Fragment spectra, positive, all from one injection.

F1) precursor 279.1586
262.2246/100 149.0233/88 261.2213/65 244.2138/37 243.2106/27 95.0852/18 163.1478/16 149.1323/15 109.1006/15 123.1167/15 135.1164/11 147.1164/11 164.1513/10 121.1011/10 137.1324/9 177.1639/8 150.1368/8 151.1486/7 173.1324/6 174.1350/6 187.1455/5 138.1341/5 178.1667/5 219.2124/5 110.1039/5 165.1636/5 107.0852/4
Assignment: C16H23O4+; most likely C16H22O4 as [M+H]+. No structure assigned. Elutes at 324 s.

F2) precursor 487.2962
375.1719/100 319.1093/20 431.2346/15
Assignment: Tentatively CC(C)(C)c1cc2c(c(C(C)(C)C)c1)OP(=O)(O)Oc1c(cc(C(C)(C)C)cc1C(C)(C)C)C2 (C29H43O4P, [M+H]+). Likely class: Organic phosphoric acids and derivatives. Estimated probability 0.54. Elutes at 326 s.
Peak formulas, by exact mass: 431.2346 = C25H36O4P+ (C4H8 lost); 375.1719 = C21H28O4P+ (C8H16 lost); 319.1093 = C17H20O4P+ (C12H24 lost)
Structure candidates for C29H43O4P [M+H]+, most likely first: CC(C)(C)c1cc2c(c(C(C)(C)C)c1)OP(=O)(O)Oc1c(cc(C(C)(C)C)cc1C(C)(C)C)C2 0.54; CC(C)(C)c1ccc2c(C(C)(C)C)c1Cc1c(C(C)(C)C)ccc(c1C(C)(C)C)OP(=O)(O)O2 0.04; COP1(=O)Oc2c(cc(C(C)(C)C)cc2C(C)(C)C)-c2cc(C(C)(C)C)cc(C(C)(C)C)c2O1 0.04; CC(C)(C)c1cc2c(c(C(C)(C)C)c1)Cc1c(cc(C(C)(C)C)cc1C(C)(C)C)OP(=O)(O)O2 0.04; not listed 0.34

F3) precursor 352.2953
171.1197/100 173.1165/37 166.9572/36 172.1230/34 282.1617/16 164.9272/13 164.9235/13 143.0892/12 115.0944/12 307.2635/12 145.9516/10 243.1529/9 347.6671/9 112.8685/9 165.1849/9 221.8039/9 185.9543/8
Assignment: Tentative composition C20H38N3O2+. A better scan would help confirm this. Elutes at 334 s.

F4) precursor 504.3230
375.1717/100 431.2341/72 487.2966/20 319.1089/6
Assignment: Tentative composition C29H47NO4P+. Estimated probability 0.59. Elutes at 337 s.
Peak formulas, by exact mass: 487.2966 = C29H44O4P+ (NH3 lost); 431.2341 = C25H36O4P+ (C4H11N lost); 375.1717 = C21H28O4P+ (C8H19N lost); 319.1089 = C17H20O4P+ (C12H27N lost)
Structure candidates for C29H43O4P [M+NH4]+, most likely first: CC(C)(C)c1cc2c(c(C(C)(C)C)c1)OP(=O)(O)Oc1c(cc(C(C)(C)C)cc1C(C)(C)C)C2 0.47; not listed 0.53

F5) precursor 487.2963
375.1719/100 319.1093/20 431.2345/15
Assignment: Tentatively CC(C)(C)c1cc2c(c(C(C)(C)C)c1)OP(=O)(O)Oc1c(cc(C(C)(C)C)cc1C(C)(C)C)C2 (C29H43O4P, [M+H]+). Likely class: Organic phosphoric acids and derivatives. Estimated probability 0.54. Elutes at 337 s.
Peak formulas, by exact mass: 431.2345 = C25H36O4P+ (C4H8 lost); 375.1719 = C21H28O4P+ (C8H16 lost); 319.1093 = C17H20O4P+ (C12H24 lost)
Structure candidates for C29H43O4P [M+H]+, most likely first: CC(C)(C)c1cc2c(c(C(C)(C)C)c1)OP(=O)(O)Oc1c(cc(C(C)(C)C)cc1C(C)(C)C)C2 0.54; CC(C)(C)c1ccc2c(C(C)(C)C)c1Cc1c(C(C)(C)C)ccc(c1C(C)(C)C)OP(=O)(O)O2 0.04; COP1(=O)Oc2c(cc(C(C)(C)C)cc2C(C)(C)C)-c2cc(C(C)(C)C)cc(C(C)(C)C)c2O1 0.04; CC(C)(C)c1cc2c(c(C(C)(C)C)c1)Cc1c(cc(C(C)(C)C)cc1C(C)(C)C)OP(=O)(O)O2 0.04; not listed 0.34

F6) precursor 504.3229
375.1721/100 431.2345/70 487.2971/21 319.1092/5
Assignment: Tentative composition C29H47NO4P+. Estimated probability 0.59. Elutes at 347 s.
Peak formulas, by exact mass: 487.2971 = C29H44O4P+ (NH3 lost); 431.2345 = C25H36O4P+ (C4H11N lost); 375.1721 = C21H28O4P+ (C8H19N lost); 319.1092 = C17H20O4P+ (C12H27N lost)
Structure candidates for C29H43O4P [M+NH4]+, most likely first: CC(C)(C)c1cc2c(c(C(C)(C)C)c1)OP(=O)(O)Oc1c(cc(C(C)(C)C)cc1C(C)(C)C)C2 0.47; not listed 0.53

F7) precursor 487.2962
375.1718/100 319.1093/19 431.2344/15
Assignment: Tentatively CC(C)(C)c1cc2c(c(C(C)(C)C)c1)OP(=O)(O)Oc1c(cc(C(C)(C)C)cc1C(C)(C)C)C2 (C29H43O4P, [M+H]+). Likely class: Organic phosphoric acids and derivatives. Estimated probability 0.54. Elutes at 348 s.
Peak formulas, by exact mass: 431.2344 = C25H36O4P+ (C4H8 lost); 375.1718 = C21H28O4P+ (C8H16 lost); 319.1093 = C17H20O4P+ (C12H24 lost)
Structure candidates for C29H43O4P [M+H]+, most likely first: CC(C)(C)c1cc2c(c(C(C)(C)C)c1)OP(=O)(O)Oc1c(cc(C(C)(C)C)cc1C(C)(C)C)C2 0.54; CC(C)(C)c1ccc2c(C(C)(C)C)c1Cc1c(C(C)(C)C)ccc(c1C(C)(C)C)OP(=O)(O)O2 0.04; COP1(=O)Oc2c(cc(C(C)(C)C)cc2C(C)(C)C)-c2cc(C(C)(C)C)cc(C(C)(C)C)c2O1 0.04; CC(C)(C)c1cc2c(c(C(C)(C)C)c1)Cc1c(cc(C(C)(C)C)cc1C(C)(C)C)OP(=O)(O)O2 0.04; not listed 0.34

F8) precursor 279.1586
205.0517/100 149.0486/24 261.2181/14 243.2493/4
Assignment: Tentative composition C16H23O4+. A better scan would help confirm this. Some main peaks are unassigned, so the spectrum may be mixed. Elutes at 349 s.

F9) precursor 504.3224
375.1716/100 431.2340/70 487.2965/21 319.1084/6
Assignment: Tentative composition C29H47NO4P+. Estimated probability 0.59. Elutes at 359 s.
Peak formulas, by exact mass: 487.2965 = C29H44O4P+ (NH3 lost); 431.2340 = C25H36O4P+ (C4H11N lost); 375.1716 = C21H28O4P+ (C8H19N lost); 319.1084 = C17H20O4P+ (C12H27N lost)
Structure candidates for C29H43O4P [M+NH4]+, most likely first: CC(C)(C)c1cc2c(c(C(C)(C)C)c1)OP(=O)(O)Oc1c(cc(C(C)(C)C)cc1C(C)(C)C)C2 0.47; not listed 0.53

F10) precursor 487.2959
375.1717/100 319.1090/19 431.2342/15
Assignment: Tentatively CC(C)(C)c1cc2c(c(C(C)(C)C)c1)OP(=O)(O)Oc1c(cc(C(C)(C)C)cc1C(C)(C)C)C2 (C29H43O4P, [M+H]+). Likely class: Organic phosphoric acids and derivatives. Estimated probability 0.54. Elutes at 359 s.
Peak formulas, by exact mass: 431.2342 = C25H36O4P+ (C4H8 lost); 375.1717 = C21H28O4P+ (C8H16 lost); 319.1090 = C17H20O4P+ (C12H24 lost)
Structure candidates for C29H43O4P [M+H]+, most likely first: CC(C)(C)c1cc2c(c(C(C)(C)C)c1)OP(=O)(O)Oc1c(cc(C(C)(C)C)cc1C(C)(C)C)C2 0.54; CC(C)(C)c1ccc2c(C(C)(C)C)c1Cc1c(C(C)(C)C)ccc(c1C(C)(C)C)OP(=O)(O)O2 0.04; COP1(=O)Oc2c(cc(C(C)(C)C)cc2C(C)(C)C)-c2cc(C(C)(C)C)cc(C(C)(C)C)c2O1 0.04; CC(C)(C)c1cc2c(c(C(C)(C)C)c1)Cc1c(cc(C(C)(C)C)cc1C(C)(C)C)OP(=O)(O)O2 0.04; not listed 0.34

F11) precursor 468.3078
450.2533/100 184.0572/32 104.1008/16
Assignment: Tentative composition C22H47NO7P+. Some main peaks are unassigned, so the spectrum may be mixed. Elutes at 369 s.

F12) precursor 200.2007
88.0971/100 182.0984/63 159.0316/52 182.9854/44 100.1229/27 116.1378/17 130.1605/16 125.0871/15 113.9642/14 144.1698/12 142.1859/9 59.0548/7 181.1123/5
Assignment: Tentative composition C12H26NO+. A better scan would help confirm this. Some main peaks are unassigned, so the spectrum may be mixed. Elutes at 373 s.

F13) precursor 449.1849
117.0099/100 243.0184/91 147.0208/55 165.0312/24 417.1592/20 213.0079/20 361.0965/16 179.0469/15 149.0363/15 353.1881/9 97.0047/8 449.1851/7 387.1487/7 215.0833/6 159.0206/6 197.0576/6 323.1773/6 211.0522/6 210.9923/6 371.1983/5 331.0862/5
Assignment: Tentative composition C20H35O7P2+. Estimated probability 0.58. Elutes at 377 s.
Peak formulas, by exact mass: 449.1851 = C20H35O7P2+ (precursor); 417.1592 = C19H31O6P2+ (CH4O lost); 387.1487 = C18H29O5P2+ (C2H6O2 lost); 361.0965 = C15H23O6P2+ (C5H12O lost); 353.1881 = C19H30O4P+ (CH5O3P lost); 331.0862 = C14H21O5P2+ (C6H14O2 lost); 323.1773 = C18H28O3P+ (C2H7O4P lost); 243.0184 = C6H13O6P2+; 215.0833 = C10H16O3P+; 213.0079 = C5H11O5P2+; 211.0522 = C10H12O3P+; 210.9923 = C5H9O5P2+; 179.0469 = C6H12O4P+; 165.0312 = C5H10O4P+; 159.0206 = C6H8O3P+; 149.0363 = C5H10O3P+; 147.0208 = C5H8O3P+; 97.0047 = CH6O3P+

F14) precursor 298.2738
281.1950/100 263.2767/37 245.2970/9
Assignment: Tentative composition C18H36NO2+. A better scan would help confirm this. Some main peaks are unassigned, so the spectrum may be mixed. Elutes at 379 s.

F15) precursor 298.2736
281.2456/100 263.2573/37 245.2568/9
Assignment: Tentative composition C18H36NO2+. Elutes at 384 s.

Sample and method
Source: Homo sapiens
Extract: modified Folch chloroform/methanol
Material: plasma
Method: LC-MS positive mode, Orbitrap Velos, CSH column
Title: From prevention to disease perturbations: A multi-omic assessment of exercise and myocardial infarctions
